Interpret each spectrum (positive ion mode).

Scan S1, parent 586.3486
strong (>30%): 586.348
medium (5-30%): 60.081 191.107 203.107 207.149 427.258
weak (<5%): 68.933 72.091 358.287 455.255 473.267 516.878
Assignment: By mass alone: 60.081 C3H10N+. Tentative formulas, best first: C32H48N3O7+ (81% of fragment height). Retention 318 s.

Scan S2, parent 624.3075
strong (>30%): 309.196 [C20H25N2O+] 624.306 [precursor]
medium (5-30%): 58.066 [C3H8N+] 59.074 60.081 [C3H10N+] 146.061 [C9H8NO+] 213.091 [C14H13O2+] 431.232 [C27H31N2O3+] 477.236 500.254 [C30H34N3O4+]
Assignment: Tentative composition C37H42N3O6+. Estimated probability 0.62. Retention 325 s.

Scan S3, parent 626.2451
strong (>30%): 207.065 [C11H11O4+]
medium (5-30%): 97.029 [C5H5O2+] 167.034 [C8H7O4+] 175.038 219.065 [C12H11O4+] 275.092 [C15H15O5+] 303.086 [C16H15O6+] 310.199 321.095 337.223 [C16H33O7+]
Assignment: Ion C29H40NO14+, likely [M+NH4]+ of C29H36O14; structure open. This scan alone may not settle the call. Estimated probability 0.79. Retention 325 s.
Chance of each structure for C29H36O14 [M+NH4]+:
  COc1cc2ccc3c(OC)c(OC4OC(COC5OC(C)C(O)C(O)C5O)C(O)C(O)C4O)ccc3c2c(OC)c1O: 25%
  not listed: 75%

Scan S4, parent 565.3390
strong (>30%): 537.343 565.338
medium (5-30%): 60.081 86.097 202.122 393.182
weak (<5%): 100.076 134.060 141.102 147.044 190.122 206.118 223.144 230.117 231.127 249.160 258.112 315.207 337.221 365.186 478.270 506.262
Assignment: Precursor loses CO to 537.343. By mass alone: 100.076 C5H10NO+, 86.097 C5H12N+, 60.081 C3H10N+. Possible markers: 86.097 (leucine or isoleucine immonium). Tentative formulas, best first: C32H45N4O5+ (92% of fragment height). Retention 326 s.

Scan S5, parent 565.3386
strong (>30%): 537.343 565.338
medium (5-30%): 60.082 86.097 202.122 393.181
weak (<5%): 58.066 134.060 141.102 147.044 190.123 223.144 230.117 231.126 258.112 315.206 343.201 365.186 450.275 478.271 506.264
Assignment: Precursor loses CO to 537.343, C3H9N to 506.264. By mass alone: 86.097 C5H12N+, 60.082 C3H10N+, 58.066 C3H8N+. Possible markers: 86.097 (leucine or isoleucine immonium). Retention 327 s.

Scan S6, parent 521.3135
strong (>30%): 134.096 [C9H12N+] 273.160 [C16H21N2O2+]
medium (5-30%): 86.097 [C5H12N+] 332.234 [C19H30N3O2+] 360.228 [C20H30N3O3+] 386.244 [C22H32N3O3+]
weak (<5%): 219.149 [C13H19N2O+] 388.220
Assignment: Ion C30H41N4O4+, likely [M+H]+ of C30H40N4O4; structure open. Estimated probability 0.83. Retention 328 s.
Chance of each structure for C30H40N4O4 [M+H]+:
  Sanjoinine B, CCC(C)C1NC(=O)C(NC(=O)C(Cc2ccccc2)NC)C(C(C)C)Oc2ccc(cc2)C=CNC1=O: 17%
  CNC(Cc1ccccc1)C(=O)NC1C(=O)NC(CC(C)C)C(=O)NC=Cc2ccc(cc2)OC1C(C)C: 11%
  not listed: 72%

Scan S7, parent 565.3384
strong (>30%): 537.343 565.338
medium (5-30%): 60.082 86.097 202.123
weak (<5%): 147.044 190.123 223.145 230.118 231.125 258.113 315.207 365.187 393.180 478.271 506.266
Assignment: Precursor loses CO to 537.343, C3H9N to 506.266. By mass alone: 86.097 C5H12N+, 60.082 C3H10N+. Possible markers: 86.097 (leucine or isoleucine immonium). Retention 328 s.

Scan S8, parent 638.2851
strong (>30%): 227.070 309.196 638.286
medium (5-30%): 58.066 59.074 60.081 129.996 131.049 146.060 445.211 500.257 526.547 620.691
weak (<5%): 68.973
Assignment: By mass alone: 60.081 C3H10N+, 58.066 C3H8N+. Retention 329 s.

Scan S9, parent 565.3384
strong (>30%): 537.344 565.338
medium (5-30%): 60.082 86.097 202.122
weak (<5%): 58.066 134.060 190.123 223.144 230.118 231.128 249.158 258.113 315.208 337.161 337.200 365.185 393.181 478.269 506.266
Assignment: Precursor loses CO to 537.344, C3H9N to 506.266. By mass alone: 86.097 C5H12N+, 60.082 C3H10N+, 58.066 C3H8N+. Possible markers: 86.097 (leucine or isoleucine immonium). Tentative formulas, best first: C32H45N4O5+ (93% of fragment height). Retention 329 s.

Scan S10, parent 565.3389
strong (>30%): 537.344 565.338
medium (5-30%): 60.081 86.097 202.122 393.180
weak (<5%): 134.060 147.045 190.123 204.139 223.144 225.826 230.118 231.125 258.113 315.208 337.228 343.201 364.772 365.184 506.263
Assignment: Precursor loses CO to 537.344. By mass alone: 86.097 C5H12N+, 60.081 C3H10N+. Possible markers: 86.097 (leucine or isoleucine immonium). Retention 330 s.

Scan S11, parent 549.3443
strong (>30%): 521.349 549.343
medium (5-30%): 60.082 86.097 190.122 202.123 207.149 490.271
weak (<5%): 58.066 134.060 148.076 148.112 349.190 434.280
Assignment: Precursor loses CO to 521.349, C3H9N to 490.271. By mass alone: 86.097 C5H12N+, 60.082 C3H10N+, 58.066 C3H8N+. Possible markers: 86.097 (leucine or isoleucine immonium). Retention 330 s.

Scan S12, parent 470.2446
strong (>30%): 131.049 [C9H7O+] 250.122 [C17H16NO+] 278.117 [C18H16NO2+] 470.244 [precursor]
medium (5-30%): 58.066 [C3H8N+] 60.081 [C3H10N+] 134.060 [C8H8NO+] 219.149 [C13H19N2O+]
Assignment: Tentative composition C29H32N3O3+. Estimated probability 0.57. Retention 331 s.

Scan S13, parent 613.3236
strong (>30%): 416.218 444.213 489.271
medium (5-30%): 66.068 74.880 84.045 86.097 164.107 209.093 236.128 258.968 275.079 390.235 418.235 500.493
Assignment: By mass alone: 86.097 C5H12N+, 84.045 C4H6NO+. Possible markers: 86.097 (leucine or isoleucine immonium), 84.045 (glutamate or glutamine fragment). Retention 331 s.

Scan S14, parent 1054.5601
strong (>30%): 278.117 [C18H16NO2+] 470.244 [C31H34O4+•] 549.343
medium (5-30%): 131.049 [C9H7O+] 250.122 [C17H16NO+] 471.246 521.349
Assignment: Tentative composition C53H84NO20+. Another ion of the same compound would help confirm this. Estimated probability 0.78. Retention 331 s.

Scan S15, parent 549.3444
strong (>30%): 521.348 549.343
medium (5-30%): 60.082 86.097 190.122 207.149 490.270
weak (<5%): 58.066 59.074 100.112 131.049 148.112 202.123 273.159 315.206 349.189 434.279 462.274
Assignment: Precursor loses CO to 521.348, C3H9N to 490.270. By mass alone: 86.097 C5H12N+, 60.082 C3H10N+. Retention 332 s.

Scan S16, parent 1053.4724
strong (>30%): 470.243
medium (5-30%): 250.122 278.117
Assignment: Tentative composition C50H78KO21+. Another ion of the same compound would help confirm this. Estimated probability 0.55. Retention 333 s.

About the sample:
Sample origin: Aglaonema commutatum
Mass spectrometer: Orbitrap Fusion
Setting: botanical garden, adult live plants
Material: stem
Title: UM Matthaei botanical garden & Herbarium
Tags: Plant peptides
